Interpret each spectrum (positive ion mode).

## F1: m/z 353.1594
(79.055, 0.27) "C6H7+"
(83.050, 0.25) "C5H7O+"
(93.070, 0.18) "C7H9+"
(95.050, 0.21) "C6H7O+"
(105.070, 0.20) "C8H9+"
(107.086, 0.22) "C8H11+"
(109.065, 0.26) "C7H9O+"
(119.086, 0.24) "C9H11+"
(125.060, 0.23) "C7H9O2+"
(145.101, 0.22) "C11H13+"
(147.080, 0.21) "C10H11O+"
(157.101, 0.19) "C12H13+ (loss of C6H12O7)"
(159.117, 0.19) "C12H15+ (loss of C6H10O7)"
(161.096, 0.20) "C11H13O+ (loss of C7H12O6)"
(173.062, 0.35)
(173.096, 0.20) "C12H13O+ (loss of C6H12O6)"
(185.133, 0.21) "C14H17+ (loss of C4H8O7)"
(187.112, 0.22) "C13H15O+ (loss of C5H10O6)"
(189.091, 0.18) "C12H13O2+ (loss of C6H12O5)"
(229.122, 0.23)
(243.138, 0.19) "C16H19O2+ (loss of C2H6O5)"
(271.133, 0.30) "C17H19O3+ (loss of CH6O4)"
(275.129, 0.18) "C16H19O4+ (loss of C2H6O3)"
(289.144, 0.28) "C17H21O4+ (loss of CH2O2 + H2O)"
(317.139, 0.38) "C18H21O5+ (loss of 2 H2O)"
(335.151, 0.69)
(336.148, 0.32)
(353.159, 1.00) "C18H25O7+ (precursor)"
Call: Likely formula C18H24O7 ([M+H]+, ion C18H25O7+). Eluted at 4.7 min.

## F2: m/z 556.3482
(81.070, 0.04)
(91.055, 0.04) "C7H7+"
(93.070, 0.05) "C7H9+"
(95.050, 0.04) "C6H7O+"
(95.086, 0.07) "C7H11+"
(98.097, 0.17) "C6H12N+"
(105.071, 0.04) "C8H9+"
(107.086, 0.07) "C8H11+"
(109.065, 0.04) "C7H9O+"
(109.102, 0.04) "C8H13+"
(113.060, 0.09) "C6H9O2+"
(116.071, 0.24) "C5H10NO2+"
(116.107, 0.10) "C6H14NO+"
(119.086, 0.06) "C9H11+"
(121.101, 0.14)
(133.005, 0.04)
(133.101, 0.03)
(135.081, 0.03)
(158.118, 1.00) "C8H16NO2+"
(161.133, 0.04)
(165.091, 0.04) "C10H13O2+"
(176.128, 0.08) "C8H18NO3+"
(194.119, 0.04)
(198.129, 0.04)
(212.128, 0.06) "C11H18NO3+"
(230.139, 0.15) "C11H20NO4+"
(538.338, 0.08) "C29H48NO8+ (loss of H2O)"
(556.346, 0.16) "C29H50NO9+ (precursor)"
Call: [M+H]+ of C29H49NO9; a weak lead is CCC1OOC(=O)C(C)C(O)C(C)C(OC2OC(C)CC(N(C)C)C2O)C2(C)CC(C)C3(OC1(C)C=C3C)O2 or something close to it. Class: Organooxygen compounds. Eluted at 4.6 min.
Ranked candidates for C29H49NO9 [M+H]+: CCC1OC(=O)C(C)C(O)C(C)C(OC2OC(C)CC(N(C)C)C2O)C2(C)CC(C)C3(OC1(C)C=C3CO)O2: 0.20 | CCC1OOC(=O)C(C)C(O)C(C)C(OC2OC(C)CC(N(C)C)C2O)C2(C)CC(C)C3(OC1(C)C=C3C)O2: 0.04 | CCC1OC(=O)C(C)C(=O)C(C)C(OC2OC(C)CC(N(C)C)C2O)C2(C)CC(C)C3(O2)OC1(C)C(O)C3C (in silico): 0.03 | none of these: 0.73

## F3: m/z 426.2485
(83.050, 0.01) "C5H7O+"
(91.055, 0.23) "C7H7+"
(95.050, 0.01) "C6H7O+"
(106.066, 0.01)
(107.086, 0.01) "C8H11+"
(109.065, 0.01) "C7H9O+"
(112.112, 0.03)
(157.101, 0.02) "C12H13+"
(181.101, 0.04) "C14H13+"
(182.154, 0.02) "C11H20NO+"
(198.128, 0.28) "C14H16N+"
(283.134, 0.01)
(327.124, 0.01)
(327.160, 0.02) "C20H23O4+ (loss of C2H13NO3)"
(345.134, 0.02)
(355.155, 0.02)
(363.145, 0.03)
(364.249, 0.02) "C21H34NO4+ (loss of CH2O3)"
(373.122, 0.03)
(373.168, 0.04)
(382.261, 0.01) "C21H36NO5+ (loss of CO2)"
(390.233, 0.01)
(391.132, 0.05)
(391.184, 0.03)
(408.239, 0.06) "C22H34NO6+ (loss of H2O)"
(409.142, 0.04)
(409.193, 0.01)
(426.249, 1.00) "C22H36NO7+ (precursor)"
Call: Tentative composition C22H36NO7+. This scan alone may not settle the call. Eluted at 4.6 min.

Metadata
Source given for the study: environmental samples
MS platform: Q Exactive
Setting: coastal seawater pier
Treatment: xenobiotic mix spike
Time: 20 h
Dose: 100 ng
Material: seawater extracted on PPL resin
Storage ph: 7
Data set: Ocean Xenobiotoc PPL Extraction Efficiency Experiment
